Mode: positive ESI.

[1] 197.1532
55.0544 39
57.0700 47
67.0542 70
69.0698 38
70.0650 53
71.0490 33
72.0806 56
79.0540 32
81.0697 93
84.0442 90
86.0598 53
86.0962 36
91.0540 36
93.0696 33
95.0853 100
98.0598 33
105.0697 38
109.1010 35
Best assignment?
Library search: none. Formula: undetermined. Low-mass fragments fit 109.1010 C8H13+, 95.0853 C7H11+, 93.0696 C7H9+, 81.0697 C6H9+, 79.0540 C6H7+, 71.0490 C4H7O+, 69.0698 C5H9+, 67.0542 C5H7+, 57.0700 C4H9+, 55.0544 C4H7+. tR 9 s.

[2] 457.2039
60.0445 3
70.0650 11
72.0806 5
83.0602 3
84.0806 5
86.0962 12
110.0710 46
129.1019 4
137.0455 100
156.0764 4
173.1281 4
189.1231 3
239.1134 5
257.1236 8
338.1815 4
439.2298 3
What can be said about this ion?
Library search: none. Formula: undetermined. Low-mass fragments fit 137.0455 C5H5N4O+, 110.0710 C5H8N3+, 86.0962 C5H12N+, 84.0806 C5H10N+, 70.0650 C4H8N+. tR 28 s.

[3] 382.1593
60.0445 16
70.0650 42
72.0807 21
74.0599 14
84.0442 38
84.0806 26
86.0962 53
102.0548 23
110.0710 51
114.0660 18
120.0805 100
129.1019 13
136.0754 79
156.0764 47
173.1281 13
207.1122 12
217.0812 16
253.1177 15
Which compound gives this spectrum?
Tentatively Asp-Thr-Phe, CC(O)C(NC(=O)C(N)CC(=O)O)C(=O)NC(Cc1ccccc1)C(=O)O or a related isomer (C17H23N3O7, [M+H]+). Estimated probability 0.52. tR 43 s.
Peak formulas, by exact mass: 253.1177 = C12H17N2O4+ loss of C5H7NO3 | 217.0812 = C8H13N2O5+ loss of C9H11NO2 | 207.1122 = C11H15N2O2+ loss of C6H9NO5 | 173.1281 = C8H17N2O2+ | 156.0764 = C6H10N3O2+ | 136.0754 = C8H10NO+ | 129.1019 = C6H13N2O+ | 120.0805 = C8H10N+ | 114.0660 = C4H8N3O+ | 110.0710 = C5H8N3+ | 102.0548 = C4H8NO2+ | 86.0962 = C5H12N+ | 84.0806 = C5H10N+ | 84.0442 = C4H6NO+ | 74.0599 = C3H8NO+ | 72.0807 = C4H10N+ | 70.0650 = C4H8N+ | 60.0445 = C2H6NO+
Possible structures for C17H23N3O7 [M+H]+ (probability): Thr-Asp-Phe, CC(O)C(N)C(=O)NC(CC(=O)O)C(=O)NC(Cc1ccccc1)C(=O)O, p=11% | Asp-Thr-Phe, CC(O)C(NC(=O)C(N)CC(=O)O)C(=O)NC(Cc1ccccc1)C(=O)O, p=7% | Glu-Ser-Phe, NC(CCC(=O)O)C(=O)NC(CO)C(=O)NC(Cc1ccccc1)C(=O)O, p=3% | not listed, p=79%

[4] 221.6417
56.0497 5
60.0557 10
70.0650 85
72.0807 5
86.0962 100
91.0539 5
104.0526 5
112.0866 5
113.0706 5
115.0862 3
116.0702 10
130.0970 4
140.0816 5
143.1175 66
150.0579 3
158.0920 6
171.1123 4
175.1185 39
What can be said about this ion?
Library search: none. Formula: undetermined. tR 52 s.

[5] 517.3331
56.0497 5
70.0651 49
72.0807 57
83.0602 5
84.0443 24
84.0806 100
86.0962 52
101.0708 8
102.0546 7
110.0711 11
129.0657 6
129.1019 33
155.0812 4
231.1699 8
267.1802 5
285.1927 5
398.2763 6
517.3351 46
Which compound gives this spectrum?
Best ion formula, uncertain: C23H45N6O7+. Estimated probability 0.67. tR 56 s.
Peak formulas, by exact mass: 517.3351 = precursor | 231.1699 = C11H23N2O3+ | 155.0812 = C7H11N2O2+ | 129.1019 = C6H13N2O+ | 129.0657 = C5H9N2O2+ | 110.0711 = C5H8N3+ | 102.0546 = C4H8NO2+ | 101.0708 = C4H9N2O+ | 86.0962 = C5H12N+ | 84.0806 = C5H10N+ | 84.0443 = C4H6NO+ | 83.0602 = C4H7N2+ | 72.0807 = C4H10N+ | 70.0651 = C4H8N+ | 56.0497 = C3H6N+

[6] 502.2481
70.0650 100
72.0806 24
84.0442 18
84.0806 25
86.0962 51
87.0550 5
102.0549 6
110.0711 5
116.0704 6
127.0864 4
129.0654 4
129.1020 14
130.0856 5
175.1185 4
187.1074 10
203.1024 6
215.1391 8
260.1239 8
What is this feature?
C21H36N5O9+; most likely C21H35N5O9 as [M+H]+. No structure assigned. Estimated probability 0.83. tR 79 s.
Peak formulas, by exact mass: 260.1239 = C10H18N3O5+ | 215.1391 = C10H19N2O3+ | 203.1024 = C8H15N2O4+ | 187.1074 = C8H15N2O3+ | 175.1185 = C6H15N4O2+ | 130.0856 = C6H12NO2+ | 129.1020 = C6H13N2O+ | 129.0654 = C5H9N2O2+ | 127.0864 = C6H11N2O+ | 116.0704 = C5H10NO2+ | 110.0711 = C5H8N3+ | 102.0549 = C4H8NO2+ | 87.0550 = C3H7N2O+ | 86.0962 = C5H12N+ | 84.0806 = C5H10N+ | 84.0442 = C4H6NO+ | 72.0806 = C4H10N+ | 70.0650 = C4H8N+

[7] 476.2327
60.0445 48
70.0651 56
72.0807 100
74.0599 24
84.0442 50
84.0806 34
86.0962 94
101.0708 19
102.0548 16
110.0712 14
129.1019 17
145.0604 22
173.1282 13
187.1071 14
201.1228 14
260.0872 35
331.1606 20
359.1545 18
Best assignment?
C19H34N5O9+; most likely C19H33N5O9 as [M+H]+. No structure assigned. Estimated probability 0.87. tR 94 s.
Peak formulas, by exact mass: 359.1545 = C14H23N4O7+ loss of C5H11NO2 | 331.1606 = C13H23N4O6+ loss of C6H11NO3 | 260.0872 = C9H14N3O6+ | 201.1228 = C9H17N2O3+ | 187.1071 = C8H15N2O3+ | 173.1282 = C8H17N2O2+ | 145.0604 = C5H9N2O3+ | 129.1019 = C6H13N2O+ | 110.0712 = C5H8N3+ | 102.0548 = C4H8NO2+ | 101.0708 = C4H9N2O+ | 86.0962 = C5H12N+ | 84.0806 = C5H10N+ | 84.0442 = C4H6NO+ | 74.0599 = C3H8NO+ | 72.0807 = C4H10N+ | 70.0651 = C4H8N+ | 60.0445 = C2H6NO+

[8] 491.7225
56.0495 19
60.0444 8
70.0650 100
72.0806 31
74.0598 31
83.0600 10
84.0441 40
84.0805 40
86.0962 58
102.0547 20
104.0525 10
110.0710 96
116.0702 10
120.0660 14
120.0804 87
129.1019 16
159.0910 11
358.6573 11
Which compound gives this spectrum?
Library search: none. Formula: undetermined. Low-mass fragments fit 159.0910 C10H11N2+, 129.1019 C6H13N2O+, 120.0804 C8H10N+, 116.0702 C5H10NO2+, 110.0710 C5H8N3+, 102.0547 C4H8NO2+, 86.0962 C5H12N+, 84.0805 C5H10N+, 84.0441 C4H6NO+, 83.0600 C4H7N2+, 74.0598 C3H8NO+, 72.0806 C4H10N+, 70.0650 C4H8N+, 60.0444 C2H6NO+, 56.0495 C3H6N+. tR 109 s.

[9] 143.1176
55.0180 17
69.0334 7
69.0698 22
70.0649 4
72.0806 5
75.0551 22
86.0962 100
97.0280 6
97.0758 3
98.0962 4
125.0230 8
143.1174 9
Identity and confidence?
C7H15N2O+; most likely C7H14N2O as [M+H]+. No structure assigned. Likely class: Carboxylic acids and derivatives. Estimated probability 0.83. tR 137 s.
Peak formulas, by exact mass: 143.1174 = precursor | 86.0962 = C5H12N+ loss of C2H3NO | 75.0551 = C2H7N2O+ loss of C5H8 | 72.0806 = C4H10N+ loss of C3H5NO | 69.0698 = C5H9+ loss of C2H6N2O | 69.0334 = C4H5O+ loss of C3H10N2 | 55.0180 = C3H3O+ loss of C4H12N2

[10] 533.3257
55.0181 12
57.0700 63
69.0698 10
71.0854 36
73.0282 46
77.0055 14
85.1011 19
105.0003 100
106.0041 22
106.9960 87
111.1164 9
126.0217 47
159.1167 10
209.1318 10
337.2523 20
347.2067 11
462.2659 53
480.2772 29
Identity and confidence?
Likely Taurocholic acid, CC(CCC(=O)NCCS(=O)(=O)O)C1CCC2C3C(O)CC4CC(O)CCC4(C)C3CC(O)C12C or a close isomer (C26H45NO7S, [M+NH4]+). Likely class: Steroids and steroid derivatives. Estimated probability 0.74. tR 223 s.
Peak formulas, by exact mass: 480.2772 = C26H42NO5S+ loss of 2 H2O + NH3 | 462.2659 = C26H40NO4S+ loss of H9NO3 | 347.2067 = C17H31O7+ loss of C9H18N2S | 337.2523 = C24H33O+ loss of C2H16N2O6S | 159.1167 = C12H15+ | 126.0217 = C2H8NO3S+ | 111.1164 = C8H15+ | 105.0003 = C3H5O2S+ | 85.1011 = C6H13+ | 77.0055 = C2H5OS+ | 73.0282 = C3H5O2+ | 71.0854 = C5H11+ | 69.0698 = C5H9+ | 57.0700 = C4H9+ | 55.0181 = C3H3O+

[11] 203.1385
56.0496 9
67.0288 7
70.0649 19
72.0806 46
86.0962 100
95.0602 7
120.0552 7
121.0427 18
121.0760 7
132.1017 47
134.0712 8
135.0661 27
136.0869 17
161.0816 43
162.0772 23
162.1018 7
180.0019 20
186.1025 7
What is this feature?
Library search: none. Tentative formulas, best first: C9H19N2O3+ 0.59. Top candidate: [M+H]+ of C9H18N2O3. If C9H19N2O3+: peaks explained: 132.1017 C6H14NO2+, 121.0760 C7H9N2+, 95.0602 C5H7N2+, 86.0962 C5H12N+, 72.0806 C4H10N+, 70.0649 C4H8N+, 67.0288 C3H3N2+, 56.0496 C3H6N+. tR 321 s.

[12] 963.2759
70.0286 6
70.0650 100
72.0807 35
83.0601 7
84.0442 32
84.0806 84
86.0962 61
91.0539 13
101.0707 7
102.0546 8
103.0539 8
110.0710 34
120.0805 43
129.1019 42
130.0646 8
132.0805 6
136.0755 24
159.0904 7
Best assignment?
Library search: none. Formula: undetermined. Low-mass fragments fit 136.0755 C8H10NO+, 132.0805 C9H10N+, 130.0646 C9H8N+, 129.1019 C6H13N2O+, 120.0805 C8H10N+, 110.0710 C5H8N3+, 103.0539 C8H7+, 102.0546 C4H8NO2+, 101.0707 C4H9N2O+, 91.0539 C7H7+, 86.0962 C5H12N+, 84.0806 C5H10N+, 84.0442 C4H6NO+, 83.0601 C4H7N2+, 72.0807 C4H10N+, 70.0650 C4H8N+, 70.0286 C3H4NO+. tR 350 s.

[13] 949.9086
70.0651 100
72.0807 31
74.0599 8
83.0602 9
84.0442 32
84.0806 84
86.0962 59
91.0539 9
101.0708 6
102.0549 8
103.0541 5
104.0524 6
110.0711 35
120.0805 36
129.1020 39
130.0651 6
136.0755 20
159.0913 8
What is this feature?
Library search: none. Formula: undetermined. Low-mass fragments fit 159.0913 C10H11N2+, 136.0755 C8H10NO+, 130.0651 C9H8N+, 129.1020 C6H13N2O+, 120.0805 C8H10N+, 110.0711 C5H8N3+, 103.0541 C8H7+, 102.0549 C4H8NO2+, 101.0708 C4H9N2O+, 91.0539 C7H7+, 86.0962 C5H12N+, 84.0806 C5H10N+, 84.0442 C4H6NO+, 83.0602 C4H7N2+, 74.0599 C3H8NO+, 72.0807 C4H10N+, 70.0651 C4H8N+. tR 354 s.

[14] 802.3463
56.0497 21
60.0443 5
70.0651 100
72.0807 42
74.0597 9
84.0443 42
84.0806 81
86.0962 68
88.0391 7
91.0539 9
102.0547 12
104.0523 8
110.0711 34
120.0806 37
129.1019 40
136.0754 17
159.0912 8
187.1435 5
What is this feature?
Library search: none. Formula: undetermined. Low-mass fragments fit 159.0912 C10H11N2+, 136.0754 C8H10NO+, 129.1019 C6H13N2O+, 120.0806 C8H10N+, 110.0711 C5H8N3+, 102.0547 C4H8NO2+, 91.0539 C7H7+, 88.0391 C3H6NO2+, 86.0962 C5H12N+, 84.0806 C5H10N+, 84.0443 C4H6NO+, 74.0597 C3H8NO+, 72.0807 C4H10N+, 70.0651 C4H8N+, 56.0497 C3H6N+. tR 361 s.

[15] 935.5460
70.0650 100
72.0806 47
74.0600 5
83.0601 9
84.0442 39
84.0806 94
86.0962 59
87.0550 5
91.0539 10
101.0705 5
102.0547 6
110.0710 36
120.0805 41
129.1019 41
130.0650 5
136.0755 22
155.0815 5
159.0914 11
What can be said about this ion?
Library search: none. Formula: undetermined. Low-mass fragments fit 159.0914 C10H11N2+, 155.0815 C7H11N2O2+, 136.0755 C8H10NO+, 130.0650 C9H8N+, 129.1019 C6H13N2O+, 120.0805 C8H10N+, 110.0710 C5H8N3+, 102.0547 C4H8NO2+, 91.0539 C7H7+, 87.0550 C3H7N2O+, 86.0962 C5H12N+, 84.0806 C5H10N+, 84.0442 C4H6NO+, 83.0601 C4H7N2+, 74.0600 C3H8NO+, 72.0806 C4H10N+, 70.0650 C4H8N+. tR 363 s.

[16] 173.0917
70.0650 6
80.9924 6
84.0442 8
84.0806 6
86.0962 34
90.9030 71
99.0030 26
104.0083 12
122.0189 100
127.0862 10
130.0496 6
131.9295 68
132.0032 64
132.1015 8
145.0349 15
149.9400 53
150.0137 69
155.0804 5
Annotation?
Best ion formula, uncertain: C7H13N2O3+. Some main peaks are unassigned, so the spectrum may be mixed. tR 365 s.

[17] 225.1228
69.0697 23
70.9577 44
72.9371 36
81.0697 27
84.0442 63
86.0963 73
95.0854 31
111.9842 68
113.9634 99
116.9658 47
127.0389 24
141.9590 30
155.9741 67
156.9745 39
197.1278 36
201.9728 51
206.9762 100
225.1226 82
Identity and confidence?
Best ion formula, uncertain: C11H17N2O3+. Another ion of the same compound would help confirm this. Some main peaks are unassigned, so the spectrum may be mixed. tR 385 s.

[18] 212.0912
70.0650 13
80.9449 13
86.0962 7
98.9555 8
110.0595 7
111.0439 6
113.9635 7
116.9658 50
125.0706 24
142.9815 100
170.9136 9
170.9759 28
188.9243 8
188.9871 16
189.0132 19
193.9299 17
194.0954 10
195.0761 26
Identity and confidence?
Best ion formula, uncertain: C10H14NO4+. Another ion of the same compound would help confirm this. Some main peaks are unassigned, so the spectrum may be mixed. tR 409 s.

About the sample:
Species: Mus musculus
Acquired on: Q Exactive
Sample metadata: material: stomach tissue; stomach position: left; method: C8 reverse phase, positive ESI, Q Exactive Plus, ddMS2; time: 12 days; health: uninfected
Dataset: Mice GIMap Stomach Positive
Accession: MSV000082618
